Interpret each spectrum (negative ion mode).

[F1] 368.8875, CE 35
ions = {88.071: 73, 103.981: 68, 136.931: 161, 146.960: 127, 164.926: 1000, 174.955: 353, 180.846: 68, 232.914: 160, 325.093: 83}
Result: Reads as inorganic or metal-containing ion. Estimated probability 0.80. The spectrum may be mixed. Retention time: 12.0 min.

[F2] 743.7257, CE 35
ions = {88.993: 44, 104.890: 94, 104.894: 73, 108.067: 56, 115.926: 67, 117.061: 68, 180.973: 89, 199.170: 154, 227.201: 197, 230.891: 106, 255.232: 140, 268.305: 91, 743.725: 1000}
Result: Tentative formulas, best first: C45H95N2O5-, score 0.11. Retention time: 12.0 min.

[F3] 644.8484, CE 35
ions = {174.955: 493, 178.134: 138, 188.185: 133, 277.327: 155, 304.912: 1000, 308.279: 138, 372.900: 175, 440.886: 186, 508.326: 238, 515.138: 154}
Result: Reads as inorganic or metal-containing ion. Estimated probability 0.80. Retention time: 12.1 min.

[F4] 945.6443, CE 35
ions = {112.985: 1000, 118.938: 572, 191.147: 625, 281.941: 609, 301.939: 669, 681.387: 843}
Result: Best ion formula, uncertain: C51H94O13P-. Much of the strong signal is not assigned to this ion. Retention time: 12.0 min.

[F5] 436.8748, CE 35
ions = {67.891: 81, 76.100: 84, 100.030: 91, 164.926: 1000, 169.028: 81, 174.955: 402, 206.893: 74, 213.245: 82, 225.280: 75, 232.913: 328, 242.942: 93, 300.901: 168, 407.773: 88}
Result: Reads as inorganic or metal-containing ion. Estimated probability 0.80. Retention time: 12.1 min.

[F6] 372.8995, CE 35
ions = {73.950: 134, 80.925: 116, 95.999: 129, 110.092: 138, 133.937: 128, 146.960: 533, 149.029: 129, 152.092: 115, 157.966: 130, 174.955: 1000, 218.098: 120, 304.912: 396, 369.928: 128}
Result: Reads as inorganic or metal-containing ion. Estimated probability 0.80. Retention time: 12.0 min.

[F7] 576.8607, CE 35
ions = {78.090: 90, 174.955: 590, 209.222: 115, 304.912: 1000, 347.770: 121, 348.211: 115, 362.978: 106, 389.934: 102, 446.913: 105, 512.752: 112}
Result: Reads as inorganic or metal-containing ion. Estimated probability 0.65. Retention time: 12.0 min.

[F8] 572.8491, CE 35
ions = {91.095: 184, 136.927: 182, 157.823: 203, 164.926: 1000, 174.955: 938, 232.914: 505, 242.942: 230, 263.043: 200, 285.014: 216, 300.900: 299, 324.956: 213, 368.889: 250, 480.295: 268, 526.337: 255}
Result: Reads as inorganic or metal-containing ion. Estimated probability 0.80. Retention time: 12.0 min.

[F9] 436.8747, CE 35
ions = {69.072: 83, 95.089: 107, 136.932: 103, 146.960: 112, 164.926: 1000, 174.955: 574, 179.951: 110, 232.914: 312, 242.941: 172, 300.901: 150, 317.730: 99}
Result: Reads as inorganic or metal-containing ion. Estimated probability 0.80. Retention time: 12.1 min.

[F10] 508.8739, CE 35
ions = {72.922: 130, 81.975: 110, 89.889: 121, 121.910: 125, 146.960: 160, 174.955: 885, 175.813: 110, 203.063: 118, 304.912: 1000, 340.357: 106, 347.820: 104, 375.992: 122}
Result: Reads as inorganic or metal-containing ion. Estimated probability 0.80. The spectrum may be mixed. Retention time: 12.0 min.

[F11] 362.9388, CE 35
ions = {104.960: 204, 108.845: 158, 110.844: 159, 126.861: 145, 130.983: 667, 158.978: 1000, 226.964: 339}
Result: Reads as inorganic or metal-containing ion. Estimated probability 0.80. Retention time: 12.1 min.

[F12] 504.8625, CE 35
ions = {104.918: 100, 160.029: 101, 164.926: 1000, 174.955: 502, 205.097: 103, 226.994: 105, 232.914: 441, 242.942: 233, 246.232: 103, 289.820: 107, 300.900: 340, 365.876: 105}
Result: Reads as inorganic or metal-containing ion. Estimated probability 0.80. Retention time: 12.1 min.

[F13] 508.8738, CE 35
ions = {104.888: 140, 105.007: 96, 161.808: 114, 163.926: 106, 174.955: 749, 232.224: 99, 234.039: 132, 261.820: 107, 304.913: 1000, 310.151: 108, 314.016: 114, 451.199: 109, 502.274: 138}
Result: Reads as inorganic or metal-containing ion. A better scan would help confirm this. Estimated probability 0.78. The spectrum may be mixed. Retention time: 12.2 min.

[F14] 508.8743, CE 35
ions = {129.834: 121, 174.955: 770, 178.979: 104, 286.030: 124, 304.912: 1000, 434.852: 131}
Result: Reads as inorganic or metal-containing ion. Estimated probability 0.80. The spectrum may be mixed. Retention time: 12.1 min.

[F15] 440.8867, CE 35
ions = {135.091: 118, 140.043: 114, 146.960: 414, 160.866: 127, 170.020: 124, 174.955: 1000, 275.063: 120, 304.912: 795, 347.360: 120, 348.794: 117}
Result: Reads as inorganic or metal-containing ion. A better scan would help confirm this. Estimated probability 0.76. Retention time: 12.0 min.

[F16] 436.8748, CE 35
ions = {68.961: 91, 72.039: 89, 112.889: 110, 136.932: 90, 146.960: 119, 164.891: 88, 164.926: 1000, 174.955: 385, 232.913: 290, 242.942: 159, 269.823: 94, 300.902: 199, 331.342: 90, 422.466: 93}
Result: Reads as inorganic or metal-containing ion. Estimated probability 0.80. Retention time: 12.0 min.

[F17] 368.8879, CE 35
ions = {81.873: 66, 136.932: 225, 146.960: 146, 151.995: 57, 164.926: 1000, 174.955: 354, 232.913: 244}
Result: Reads as inorganic or metal-containing ion. Estimated probability 0.80. The spectrum may be mixed. Retention time: 12.1 min.

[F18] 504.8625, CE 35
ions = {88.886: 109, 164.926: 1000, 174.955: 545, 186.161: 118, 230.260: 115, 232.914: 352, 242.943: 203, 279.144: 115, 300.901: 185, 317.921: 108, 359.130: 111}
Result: Reads as inorganic or metal-containing ion. Estimated probability 0.80. Retention time: 12.1 min.

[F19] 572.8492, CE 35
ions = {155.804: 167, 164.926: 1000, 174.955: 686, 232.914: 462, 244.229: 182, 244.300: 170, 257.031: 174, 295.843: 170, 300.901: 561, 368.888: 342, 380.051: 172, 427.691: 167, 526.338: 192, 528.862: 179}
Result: Reads as inorganic or metal-containing ion. Estimated probability 0.80. Retention time: 12.1 min.

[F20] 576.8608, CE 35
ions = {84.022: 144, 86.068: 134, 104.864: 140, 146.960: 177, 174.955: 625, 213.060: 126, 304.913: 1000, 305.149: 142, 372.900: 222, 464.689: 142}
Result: Reads as inorganic or metal-containing ion. Estimated probability 0.80. Retention time: 12.1 min.

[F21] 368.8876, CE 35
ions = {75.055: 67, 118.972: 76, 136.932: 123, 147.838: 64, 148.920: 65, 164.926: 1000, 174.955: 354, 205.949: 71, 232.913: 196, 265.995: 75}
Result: Reads as inorganic or metal-containing ion. Estimated probability 0.80. The spectrum may be mixed. Retention time: 12.0 min.

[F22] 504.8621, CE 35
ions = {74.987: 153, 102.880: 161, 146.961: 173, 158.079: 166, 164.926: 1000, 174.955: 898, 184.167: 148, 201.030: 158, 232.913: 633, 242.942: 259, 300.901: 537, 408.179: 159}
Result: Reads as inorganic or metal-containing ion. Estimated probability 0.80. Retention time: 12.0 min.

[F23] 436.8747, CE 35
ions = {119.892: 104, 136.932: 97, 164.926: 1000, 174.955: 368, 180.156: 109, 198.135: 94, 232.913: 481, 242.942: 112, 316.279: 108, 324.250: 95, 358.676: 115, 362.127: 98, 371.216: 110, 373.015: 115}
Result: Reads as inorganic or metal-containing ion. Estimated probability 0.80. Retention time: 12.0 min.

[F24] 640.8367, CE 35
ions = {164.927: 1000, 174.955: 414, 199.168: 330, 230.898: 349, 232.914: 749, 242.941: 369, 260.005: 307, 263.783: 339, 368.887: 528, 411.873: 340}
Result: Reads as inorganic or metal-containing ion. Estimated probability 0.80. The spectrum may be mixed. Retention time: 12.0 min.

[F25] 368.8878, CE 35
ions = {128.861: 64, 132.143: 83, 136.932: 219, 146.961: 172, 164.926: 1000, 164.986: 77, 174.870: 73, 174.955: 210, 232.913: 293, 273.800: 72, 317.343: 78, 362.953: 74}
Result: Reads as inorganic or metal-containing ion. Estimated probability 0.80. The spectrum may be mixed. Retention time: 12.1 min.

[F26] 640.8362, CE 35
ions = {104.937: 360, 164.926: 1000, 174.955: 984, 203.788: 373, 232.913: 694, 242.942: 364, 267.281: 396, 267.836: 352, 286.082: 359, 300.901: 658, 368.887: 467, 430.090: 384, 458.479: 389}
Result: Reads as inorganic or metal-containing ion. Estimated probability 0.80. The spectrum may be mixed. Retention time: 12.1 min.

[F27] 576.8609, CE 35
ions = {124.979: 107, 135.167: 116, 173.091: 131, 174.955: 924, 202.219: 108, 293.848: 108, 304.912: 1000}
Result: Reads as inorganic or metal-containing ion. Estimated probability 0.65. Retention time: 12.1 min.

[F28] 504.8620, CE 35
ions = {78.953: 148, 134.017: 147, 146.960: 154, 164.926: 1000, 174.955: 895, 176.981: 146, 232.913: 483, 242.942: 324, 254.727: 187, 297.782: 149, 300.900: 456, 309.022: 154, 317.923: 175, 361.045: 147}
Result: Reads as inorganic or metal-containing ion. Estimated probability 0.80. Retention time: 12.0 min.

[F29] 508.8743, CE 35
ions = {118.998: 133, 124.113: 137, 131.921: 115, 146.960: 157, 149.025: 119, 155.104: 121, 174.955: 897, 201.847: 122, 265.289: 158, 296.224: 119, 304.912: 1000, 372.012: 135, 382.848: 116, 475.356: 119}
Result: Reads as inorganic or metal-containing ion. Estimated probability 0.80. The spectrum may be mixed. Retention time: 12.0 min.

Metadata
Source: Homo sapiens
MS platform: Obitrap ID-X Tribrid
Material: tibial bone
Decomposition stage: Skeletonised
Clinical group: deceased body donor
Time: 219 days post-mortem
Method: HILIC, negative ESI, metabolomics
Data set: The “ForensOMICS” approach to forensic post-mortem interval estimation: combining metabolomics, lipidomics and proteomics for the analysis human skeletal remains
